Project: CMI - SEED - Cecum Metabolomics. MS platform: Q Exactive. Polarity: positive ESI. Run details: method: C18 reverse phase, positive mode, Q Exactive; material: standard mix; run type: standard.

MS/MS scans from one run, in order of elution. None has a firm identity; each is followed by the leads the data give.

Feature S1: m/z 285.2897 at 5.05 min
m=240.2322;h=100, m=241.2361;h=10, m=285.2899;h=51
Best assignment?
[M+H]+ of C17H36N2O; a weak lead is N-[3-(Dimethylamino)propyl]dodecanamide, CCCCCCCCCCCC(=O)NCCCN(C)C or something close to it. Estimated probability 0.57.
Ranked candidates for C17H36N2O [M+H]+: N-[3-(Dimethylamino)propyl]dodecanamide, CCCCCCCCCCCC(=O)NCCCN(C)C 0.57; N-[2-(dimethylamino)ethyl]tridecanamide, CCCCCCCCCCCCC(=O)NCCN(C)C 0.09; N-[3-(ethylamino)propyl]dodecanamide, CCCCCCCCCCCC(=O)NCCCNCC 0.04; not listed 0.30
Peaks: 240.2322 C15H30NO+ (C2H7N lost); 285.2899 C17H37N2O+ precursor

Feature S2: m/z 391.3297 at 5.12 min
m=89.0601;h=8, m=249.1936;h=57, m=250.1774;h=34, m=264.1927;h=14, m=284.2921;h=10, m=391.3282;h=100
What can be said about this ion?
Ion formula probably C22H44N2NaO2+. Estimated probability 0.79.
Peaks: 249.1936 C13H26N2NaO+; 250.1774 C13H25NNaO2+; 264.1927 C14H27NNaO2+; 391.3282 C22H44N2NaO2+ precursor

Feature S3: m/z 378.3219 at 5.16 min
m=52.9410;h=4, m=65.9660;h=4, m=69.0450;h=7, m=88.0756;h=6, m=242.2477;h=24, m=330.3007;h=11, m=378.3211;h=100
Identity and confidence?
Small ions: 88.0756 C4H10NO+, 69.0450 C3H5N2+. Candidate ion formulas, none certain: C20H44NO5+ (61% of fragment height).

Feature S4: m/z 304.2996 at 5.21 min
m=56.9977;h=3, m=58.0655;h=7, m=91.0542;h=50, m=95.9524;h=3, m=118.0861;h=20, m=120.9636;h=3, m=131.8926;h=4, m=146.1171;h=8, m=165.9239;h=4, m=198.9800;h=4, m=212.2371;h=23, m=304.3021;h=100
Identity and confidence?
Small ions: 91.0542 C7H7+, 58.0655 C3H8N+, 56.9977 C2HO2+. Often a marker: 91.0542 (benzyl or tropylium); isomers are possible.

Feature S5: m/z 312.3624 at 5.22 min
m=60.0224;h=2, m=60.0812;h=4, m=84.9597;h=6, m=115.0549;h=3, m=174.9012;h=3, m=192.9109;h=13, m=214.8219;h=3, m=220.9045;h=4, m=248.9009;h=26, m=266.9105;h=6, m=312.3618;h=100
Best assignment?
Small ions: 60.0812 C3H10N+.

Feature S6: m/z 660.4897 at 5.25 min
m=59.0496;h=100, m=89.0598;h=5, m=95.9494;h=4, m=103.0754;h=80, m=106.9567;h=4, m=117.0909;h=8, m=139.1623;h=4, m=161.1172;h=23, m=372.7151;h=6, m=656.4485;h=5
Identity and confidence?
C32H70NO12+; most likely C32H66O12 as [M+NH4]+. No structure assigned. Estimated probability 0.84.
Peaks: 59.0496 C3H7O+; 89.0598 C4H9O2+; 103.0754 C5H11O2+; 117.0909 C6H13O2+; 161.1172 C8H17O3+

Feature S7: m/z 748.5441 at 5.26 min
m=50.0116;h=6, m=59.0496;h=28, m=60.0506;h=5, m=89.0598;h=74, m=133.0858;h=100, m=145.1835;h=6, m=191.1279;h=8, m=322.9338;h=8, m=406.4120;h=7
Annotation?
Ion formula probably C36H78NO14+. Estimated probability 0.53.
Peaks: 59.0496 C3H7O+; 89.0598 C4H9O2+; 133.0858 C6H13O3+; 191.1279 C9H19O4+

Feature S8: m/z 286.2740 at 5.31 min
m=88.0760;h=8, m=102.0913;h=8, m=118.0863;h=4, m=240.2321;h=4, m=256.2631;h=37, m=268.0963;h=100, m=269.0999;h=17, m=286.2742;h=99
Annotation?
Ion formula probably C17H36NO2+.

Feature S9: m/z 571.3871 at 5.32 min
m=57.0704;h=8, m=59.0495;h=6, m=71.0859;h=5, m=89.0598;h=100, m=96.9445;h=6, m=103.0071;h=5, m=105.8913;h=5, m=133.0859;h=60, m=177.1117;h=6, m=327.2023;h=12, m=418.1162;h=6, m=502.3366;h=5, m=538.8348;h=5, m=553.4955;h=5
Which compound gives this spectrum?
Small ions: 133.0859 C6H13O3+, 89.0598 C4H9O2+, 71.0859 C5H11+, 59.0495 C3H7O+, 57.0704 C4H9+. Often a marker: 133.0859 (polyethylene glycol unit), 89.0598 (polyethylene glycol unit); isomers are possible.

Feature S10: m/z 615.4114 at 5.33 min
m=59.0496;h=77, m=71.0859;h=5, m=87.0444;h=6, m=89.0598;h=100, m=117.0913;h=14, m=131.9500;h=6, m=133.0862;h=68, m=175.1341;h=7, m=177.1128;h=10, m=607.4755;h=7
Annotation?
Small ions: 133.0862 C6H13O3+, 117.0913 C6H13O2+, 89.0598 C4H9O2+, 87.0444 C4H7O2+, 71.0859 C5H11+, 59.0496 C3H7O+. Often a marker: 133.0862 (polyethylene glycol unit), 89.0598 (polyethylene glycol unit); isomers are possible. Candidate ion formulas, none certain: C33H59O10+ (83% of fragment height).

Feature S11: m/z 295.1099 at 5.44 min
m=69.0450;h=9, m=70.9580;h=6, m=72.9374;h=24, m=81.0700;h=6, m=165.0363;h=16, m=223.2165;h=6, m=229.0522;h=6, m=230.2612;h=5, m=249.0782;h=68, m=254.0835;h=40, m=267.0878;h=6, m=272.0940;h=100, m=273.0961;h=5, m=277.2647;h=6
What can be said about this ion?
Likely iron adduct ion: FeC13H23N2O2+. Estimated probability 0.70.

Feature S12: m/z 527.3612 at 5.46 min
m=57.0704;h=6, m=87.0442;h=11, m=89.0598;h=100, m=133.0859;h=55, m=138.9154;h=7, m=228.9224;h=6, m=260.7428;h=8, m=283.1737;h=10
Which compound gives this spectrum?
Small ions: 133.0859 C6H13O3+, 89.0598 C4H9O2+, 87.0442 C4H7O2+, 57.0704 C4H9+. Often a marker: 133.0859 (polyethylene glycol unit), 89.0598 (polyethylene glycol unit); isomers are possible. Candidate ion formulas, none certain: C26H57O6P2+ (77% of fragment height).

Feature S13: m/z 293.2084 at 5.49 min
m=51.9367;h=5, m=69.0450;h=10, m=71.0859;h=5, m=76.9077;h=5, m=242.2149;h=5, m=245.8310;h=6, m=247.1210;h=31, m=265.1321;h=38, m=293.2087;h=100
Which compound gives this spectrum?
Small ions: 71.0859 C5H11+, 69.0450 C3H5N2+.

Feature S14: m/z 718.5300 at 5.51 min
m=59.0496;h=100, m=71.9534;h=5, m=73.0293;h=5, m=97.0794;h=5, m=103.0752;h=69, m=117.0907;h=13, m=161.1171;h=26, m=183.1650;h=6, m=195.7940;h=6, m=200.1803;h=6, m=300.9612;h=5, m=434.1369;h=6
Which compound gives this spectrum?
C35H76NO13+; most likely C35H72O13 as [M+NH4]+. No structure assigned. Estimated probability 0.74.
Peaks: 59.0496 C3H7O+; 73.0293 C3H5O2+; 103.0752 C5H11O2+; 117.0907 C6H13O2+; 161.1171 C8H17O3+

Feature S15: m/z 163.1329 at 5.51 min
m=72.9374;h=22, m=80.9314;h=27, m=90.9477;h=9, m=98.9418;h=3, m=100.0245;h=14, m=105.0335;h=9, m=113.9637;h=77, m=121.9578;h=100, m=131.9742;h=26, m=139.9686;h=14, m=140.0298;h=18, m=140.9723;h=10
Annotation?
Ion formula probably C8H19O3+. The call may need more than this one scan. Some main peaks are unassigned, so the spectrum may be mixed.

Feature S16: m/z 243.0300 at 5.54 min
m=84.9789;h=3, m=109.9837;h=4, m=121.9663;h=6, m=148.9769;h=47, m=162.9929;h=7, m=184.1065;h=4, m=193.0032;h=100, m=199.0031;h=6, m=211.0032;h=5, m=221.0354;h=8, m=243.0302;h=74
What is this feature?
Reads as metal adduct ion. Estimated probability 0.58.

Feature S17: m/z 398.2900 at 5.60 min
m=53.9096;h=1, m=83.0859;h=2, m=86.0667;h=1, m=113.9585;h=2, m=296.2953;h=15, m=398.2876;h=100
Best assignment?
Candidate ion formulas, none certain: C22H40NO5+ (58% of fragment height). If C22H40NO5+: fragments: 296.2953 C19H38NO+, 83.0859 C6H11+.

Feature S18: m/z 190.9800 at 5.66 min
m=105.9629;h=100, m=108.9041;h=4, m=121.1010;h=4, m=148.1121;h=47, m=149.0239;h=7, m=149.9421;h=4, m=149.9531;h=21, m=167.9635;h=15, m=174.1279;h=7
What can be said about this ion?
Reads as inorganic or metal-containing ion. Estimated probability 0.80.

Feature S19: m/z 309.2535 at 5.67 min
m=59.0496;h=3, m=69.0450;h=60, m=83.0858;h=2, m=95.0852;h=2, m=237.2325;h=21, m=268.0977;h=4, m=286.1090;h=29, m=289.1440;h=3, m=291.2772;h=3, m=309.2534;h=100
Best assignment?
Ion formula probably C18H33N2O2+. Estimated probability 0.87.
Peaks: 59.0496 C3H7O+; 69.0450 C3H5N2+; 237.2325 C15H29N2+ (C3H4O2 lost); 309.2534 C18H33N2O2+ precursor

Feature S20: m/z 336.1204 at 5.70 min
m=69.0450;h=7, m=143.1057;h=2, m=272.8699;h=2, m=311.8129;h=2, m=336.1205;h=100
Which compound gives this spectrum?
The ion is C18H19NNaO4+. This ion alone may not settle the call.

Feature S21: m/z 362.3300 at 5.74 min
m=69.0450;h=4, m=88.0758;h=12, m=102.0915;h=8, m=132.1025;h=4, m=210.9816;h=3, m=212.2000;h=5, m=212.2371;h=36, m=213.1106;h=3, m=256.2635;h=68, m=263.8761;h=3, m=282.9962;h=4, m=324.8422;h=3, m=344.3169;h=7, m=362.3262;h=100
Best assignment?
Small ions: 132.1025 C6H14NO2+, 102.0915 C5H12NO+, 88.0758 C4H10NO+, 69.0450 C3H5N2+.

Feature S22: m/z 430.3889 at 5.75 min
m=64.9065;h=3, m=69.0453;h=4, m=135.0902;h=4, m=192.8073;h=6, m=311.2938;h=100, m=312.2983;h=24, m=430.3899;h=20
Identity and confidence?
Ion formula probably C25H52NO4+. Estimated probability 0.79.
Peaks: 311.2938 C20H39O2+; 430.3899 C25H52NO4+ precursor

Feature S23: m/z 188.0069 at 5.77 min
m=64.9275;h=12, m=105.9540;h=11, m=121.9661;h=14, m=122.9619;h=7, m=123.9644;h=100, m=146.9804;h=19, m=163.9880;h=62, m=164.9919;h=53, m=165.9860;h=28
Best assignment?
Reads as inorganic or metal-containing ion. Estimated probability 0.80.

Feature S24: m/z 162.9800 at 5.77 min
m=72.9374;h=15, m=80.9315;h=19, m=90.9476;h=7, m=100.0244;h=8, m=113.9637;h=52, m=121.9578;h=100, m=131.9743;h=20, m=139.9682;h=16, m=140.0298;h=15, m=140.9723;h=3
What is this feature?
Reads as inorganic or metal-containing ion. Estimated probability 0.80.

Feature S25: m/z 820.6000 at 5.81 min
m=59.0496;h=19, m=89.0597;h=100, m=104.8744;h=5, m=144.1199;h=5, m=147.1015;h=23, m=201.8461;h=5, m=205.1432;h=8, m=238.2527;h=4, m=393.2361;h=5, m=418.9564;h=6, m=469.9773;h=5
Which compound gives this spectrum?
C40H86NO15+; most likely C40H82O15 as [M+NH4]+. No structure assigned. Estimated probability 0.82.
Ranked candidates for C40H82O15 [M+NH4]+: CC(CO)OCC(C)OCC(C)OCC(C)OCC(C)OCC(C)OCC(C)OCC(C)OCC(C)OCC(C)OCC(C)OCC(C)OCCOCCO (in silico) 0.09; CC(O)COC(C)COC(C)COC(C)COC(C)COC(C)COC(C)COC(C)COC(C)COC(C)COC(C)COC(C)COCCOCCO (in silico) 0.03; not listed 0.88
Peaks: 59.0496 C3H7O+; 89.0597 C4H9O2+; 147.1015 C7H15O3+; 205.1432 C10H21O4+; 238.2527 C16H32N+

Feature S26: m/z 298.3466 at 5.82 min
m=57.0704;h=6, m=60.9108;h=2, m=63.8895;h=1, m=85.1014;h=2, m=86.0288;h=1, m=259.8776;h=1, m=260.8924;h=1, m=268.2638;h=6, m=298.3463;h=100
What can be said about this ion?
The ion is C20H44N+.

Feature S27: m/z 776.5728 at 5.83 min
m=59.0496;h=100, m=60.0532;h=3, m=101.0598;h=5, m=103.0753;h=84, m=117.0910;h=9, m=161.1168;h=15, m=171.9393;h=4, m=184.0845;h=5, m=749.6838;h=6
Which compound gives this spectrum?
Small ions: 117.0910 C6H13O2+, 103.0753 C5H11O2+, 101.0598 C5H9O2+, 59.0496 C3H7O+.

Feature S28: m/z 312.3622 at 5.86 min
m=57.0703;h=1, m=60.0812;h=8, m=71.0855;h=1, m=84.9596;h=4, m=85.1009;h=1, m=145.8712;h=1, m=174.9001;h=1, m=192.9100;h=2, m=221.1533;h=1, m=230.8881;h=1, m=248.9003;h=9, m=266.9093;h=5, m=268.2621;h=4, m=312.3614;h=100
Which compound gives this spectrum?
Small ions: 85.1009 C6H13+, 71.0855 C5H11+, 60.0812 C3H10N+, 57.0703 C4H9+.

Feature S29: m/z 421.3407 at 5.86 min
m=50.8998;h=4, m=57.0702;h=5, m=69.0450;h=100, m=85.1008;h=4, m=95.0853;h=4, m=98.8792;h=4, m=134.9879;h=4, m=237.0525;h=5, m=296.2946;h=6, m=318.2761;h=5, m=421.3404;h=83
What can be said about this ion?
Small ions: 69.0450 C3H5N2+, 57.0702 C4H9+. Candidate ion formulas, none certain: C25H45N2O3+ (64% of fragment height).
